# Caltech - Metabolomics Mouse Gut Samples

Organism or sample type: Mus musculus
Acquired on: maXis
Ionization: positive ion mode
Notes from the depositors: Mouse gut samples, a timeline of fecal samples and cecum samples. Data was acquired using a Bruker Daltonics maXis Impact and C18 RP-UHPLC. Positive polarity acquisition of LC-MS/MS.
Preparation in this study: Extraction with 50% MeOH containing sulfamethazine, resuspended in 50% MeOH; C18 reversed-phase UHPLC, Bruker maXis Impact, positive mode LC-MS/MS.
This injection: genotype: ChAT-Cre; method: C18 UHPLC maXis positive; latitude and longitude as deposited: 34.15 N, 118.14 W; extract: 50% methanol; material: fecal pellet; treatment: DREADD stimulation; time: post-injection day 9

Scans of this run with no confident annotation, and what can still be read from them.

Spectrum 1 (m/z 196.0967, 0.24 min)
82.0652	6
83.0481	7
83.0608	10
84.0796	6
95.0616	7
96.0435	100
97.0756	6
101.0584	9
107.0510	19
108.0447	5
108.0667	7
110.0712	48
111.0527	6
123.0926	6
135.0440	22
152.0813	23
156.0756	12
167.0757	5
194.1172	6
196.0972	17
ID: C10H14NO3+; most likely C10H13NO3 as [M+H]+. No structure assigned.
Assigned peaks: 196.0972 = C10H14NO3+ (precursor) | 135.0440 = C8H7O2+ | 108.0447 = C6H6NO+ | 101.0584 = C5H9O2+ | 96.0435 = C5H6NO+ | 84.0796 = C5H10N+ | 83.0481 = C5H7O+ | 82.0652 = C5H8N+

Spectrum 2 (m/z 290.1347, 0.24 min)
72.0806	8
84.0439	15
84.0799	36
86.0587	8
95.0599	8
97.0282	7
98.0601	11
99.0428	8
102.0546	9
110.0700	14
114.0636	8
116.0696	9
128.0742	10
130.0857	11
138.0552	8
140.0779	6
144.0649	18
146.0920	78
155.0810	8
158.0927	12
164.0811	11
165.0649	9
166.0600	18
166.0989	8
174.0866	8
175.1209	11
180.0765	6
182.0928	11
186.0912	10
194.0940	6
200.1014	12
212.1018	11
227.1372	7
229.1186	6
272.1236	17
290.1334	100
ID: Tentative composition C11H20N3O6+.
Assigned peaks: 290.1334 = C11H20N3O6+ (precursor) | 272.1236 = C11H18N3O5+ | 212.1018 = C9H14N3O3+ | 200.1014 = C8H14N3O3+ | 180.0765 = C8H10N3O2+ | 174.0866 = C6H12N3O3+ | 165.0649 = C8H9N2O2+ | 164.0811 = C8H10N3O+ | 158.0927 = C6H12N3O2+ | 155.0810 = C7H11N2O2+ | 146.0920 = C5H12N3O2+ | 144.0649 = C6H10NO3+ | 138.0552 = C7H8NO2+ | 130.0857 = C6H12NO2+ | 116.0696 = C5H10NO2+ | 110.0700 = C5H8N3+ | 102.0546 = C4H8NO2+ | 98.0601 = C5H8NO+ | 97.0282 = C5H5O2+ | 95.0599 = C5H7N2+ | 84.0799 = C5H10N+ | 84.0439 = C4H6NO+ | 72.0806 = C4H10N+

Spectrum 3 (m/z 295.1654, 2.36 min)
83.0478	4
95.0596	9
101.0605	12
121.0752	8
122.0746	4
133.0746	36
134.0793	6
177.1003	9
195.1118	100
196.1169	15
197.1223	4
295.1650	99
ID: Tentative composition C15H23N2O4+. A better scan would help confirm this.
Assigned peaks: 295.1650 = C15H23N2O4+ (precursor) | 195.1118 = C10H15N2O2+ | 133.0746 = C8H9N2+ | 121.0752 = C7H9N2+ | 95.0596 = C5H7N2+
